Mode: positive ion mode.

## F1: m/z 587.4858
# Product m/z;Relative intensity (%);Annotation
82.9426;4;
136.1184;3;
191.9042;4;
199.1661;6;
218.1522;5;
227.1998;82;C14H27O2+
228.1171;4;
228.2042;15;
230.2096;4;
253.1133;7;
254.1390;4;
254.2713;5;
255.2317;100;C16H31O2+
256.1198;4;
256.2316;18;
263.9408;4;
283.2644;6;
311.3021;5;
417.0083;5;
421.2134;4;
422.0885;5;
584.4559;5;
584.5625;6;
584.6014;4;
585.0182;4;
Result: Best ion formula, uncertain: C34H67O7+. This scan alone may not settle the call. RT 9.6 min.

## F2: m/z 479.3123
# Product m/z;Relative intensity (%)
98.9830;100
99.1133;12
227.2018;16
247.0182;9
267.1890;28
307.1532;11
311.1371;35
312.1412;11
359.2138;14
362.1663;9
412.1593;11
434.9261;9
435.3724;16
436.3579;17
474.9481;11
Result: Best ion formula, uncertain: C24H48O7P+. This scan alone may not settle the call. RT 9.8 min.

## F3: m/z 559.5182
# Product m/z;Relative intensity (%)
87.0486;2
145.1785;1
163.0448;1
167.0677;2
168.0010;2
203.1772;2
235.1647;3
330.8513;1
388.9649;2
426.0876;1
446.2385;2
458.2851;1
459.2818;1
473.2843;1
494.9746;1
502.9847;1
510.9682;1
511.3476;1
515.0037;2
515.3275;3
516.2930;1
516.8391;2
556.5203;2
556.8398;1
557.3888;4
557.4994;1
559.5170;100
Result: Best ion formula, uncertain: C34H68N2NaO2+. Another ion of the same compound would help confirm this. RT 10.4 min.

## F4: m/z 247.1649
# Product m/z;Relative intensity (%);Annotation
124.0868;100;C6H10N3+
125.0847;24;
148.0885;15;
149.0996;7;
165.1085;8;
166.1254;6;
190.8141;9;
206.1351;9;
Result: Best ion formula, uncertain: C12H19N6+. This scan alone may not settle the call. RT 9.9 min.

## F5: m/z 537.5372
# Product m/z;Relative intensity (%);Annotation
91.1189;2;
159.1195;1;
238.2154;2;
254.2459;1;
276.2019;2;
281.2922;15;
281.9384;1;
282.2795;100;C18H36NO+
283.2802;19;
283.8251;1;
284.2926;5;C18H38NO+
299.2285;2;
299.3049;18;C18H39N2O+
300.3085;1;
310.3136;3;
329.1896;1;
403.0047;1;
407.1767;2;
475.2992;2;
479.3017;1;
480.3380;1;
481.1587;1;
514.9686;1;
519.5074;2;
535.2813;1;
535.4952;1;
535.9146;2;
537.5370;40;C34H69N2O2+ (precursor)
Result: [M+H]+ of C34H68N2O2; a weak lead is N-[2-(hexadecanoylamino)ethyl]hexadecanamide, CCCCCCCCCCCCCCCC(=O)NCCNC(=O)CCCCCCCCCCCCCCC or something close to it. Likely class: Fatty Acyls. This scan alone may not settle the call. RT 10.4 min.
Ranked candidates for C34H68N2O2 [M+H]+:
  0.59 N-[2-(hexadecanoylamino)ethyl]hexadecanamide, CCCCCCCCCCCCCCCC(=O)NCCNC(=O)CCCCCCCCCCCCCCC
  0.41 something else

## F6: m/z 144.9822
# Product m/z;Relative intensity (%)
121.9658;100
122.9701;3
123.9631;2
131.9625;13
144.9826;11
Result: Reads as inorganic or metal-containing ion. RT 10.5 min.

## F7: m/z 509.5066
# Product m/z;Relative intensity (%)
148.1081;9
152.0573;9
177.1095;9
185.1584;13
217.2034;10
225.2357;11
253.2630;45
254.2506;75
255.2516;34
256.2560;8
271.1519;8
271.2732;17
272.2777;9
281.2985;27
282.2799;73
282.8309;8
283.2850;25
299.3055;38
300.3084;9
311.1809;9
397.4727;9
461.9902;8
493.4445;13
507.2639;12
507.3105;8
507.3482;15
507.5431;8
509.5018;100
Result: Best ion formula, uncertain: C32H65N2O2+. This scan alone may not settle the call. RT 9.7 min.

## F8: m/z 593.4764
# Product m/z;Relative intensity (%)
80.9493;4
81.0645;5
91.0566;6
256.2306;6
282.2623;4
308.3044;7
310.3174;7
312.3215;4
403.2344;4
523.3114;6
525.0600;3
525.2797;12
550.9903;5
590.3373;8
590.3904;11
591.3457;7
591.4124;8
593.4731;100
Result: Best ion formula, uncertain: C36H65O6+. This scan alone may not settle the call. RT 10.3 min.

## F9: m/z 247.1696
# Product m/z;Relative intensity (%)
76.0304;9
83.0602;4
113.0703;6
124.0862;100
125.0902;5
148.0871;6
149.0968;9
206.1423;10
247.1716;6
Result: Best ion formula, uncertain: C16H23O2+. This scan alone may not settle the call. Some main peaks are unassigned, so the spectrum may be mixed. RT 9.9 min.

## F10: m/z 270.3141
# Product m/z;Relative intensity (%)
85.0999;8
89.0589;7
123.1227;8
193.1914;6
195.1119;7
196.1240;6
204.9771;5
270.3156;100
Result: Best ion formula, uncertain: C18H40N+. RT 9.8 min.

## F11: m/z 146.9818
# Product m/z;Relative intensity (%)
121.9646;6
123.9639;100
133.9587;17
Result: Reads as inorganic or metal-containing ion. RT 10.5 min.

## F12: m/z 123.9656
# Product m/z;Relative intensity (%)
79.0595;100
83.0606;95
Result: Reads as inorganic or metal-containing ion. This scan alone may not settle the call. RT 10.3 min.

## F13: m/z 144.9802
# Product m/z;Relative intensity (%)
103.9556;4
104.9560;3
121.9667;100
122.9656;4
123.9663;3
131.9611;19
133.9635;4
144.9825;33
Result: Reads as inorganic or metal-containing ion. RT 10.2 min.

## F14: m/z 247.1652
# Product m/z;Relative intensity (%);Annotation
124.0873;100;C6H10N3+
125.0879;11;
138.9513;7;
148.0809;6;
165.1119;18;
189.1150;5;
205.1050;3;
206.1412;5;
247.1692;23;
Result: Composition C12H19N6+; not identified further. This scan alone may not settle the call. RT 10.5 min.

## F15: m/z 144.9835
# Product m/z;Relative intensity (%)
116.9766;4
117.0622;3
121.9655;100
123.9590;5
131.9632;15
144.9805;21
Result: Best ion formula, uncertain: C5H2N2NaS+. This scan alone may not settle the call. Some main peaks are unassigned, so the spectrum may be mixed. RT 10.0 min.

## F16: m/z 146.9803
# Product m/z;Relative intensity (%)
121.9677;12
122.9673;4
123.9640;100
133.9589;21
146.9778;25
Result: Reads as inorganic or metal-containing ion. RT 10.1 min.

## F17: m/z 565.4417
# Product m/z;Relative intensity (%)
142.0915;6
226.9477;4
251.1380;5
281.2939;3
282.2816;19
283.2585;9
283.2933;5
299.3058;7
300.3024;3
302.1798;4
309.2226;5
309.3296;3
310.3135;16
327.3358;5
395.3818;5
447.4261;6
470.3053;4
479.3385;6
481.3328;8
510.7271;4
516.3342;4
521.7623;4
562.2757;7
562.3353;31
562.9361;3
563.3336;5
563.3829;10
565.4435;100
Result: Best ion formula, uncertain: C32H62NaO6+. Another ion of the same compound would help confirm this. RT 9.7 min.

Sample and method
Species: Homo sapiens
Instrument: maXis
Study design: Untargeted LC-MS/MS metabolomics of fecal swab samples from a large citizen-science human gut cohort.
Extract: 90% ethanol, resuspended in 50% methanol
Material: feces
Clinical group: unhealthy (not otherwise specified)
Project: AmericanGut3K dataset
Tags: Fecal
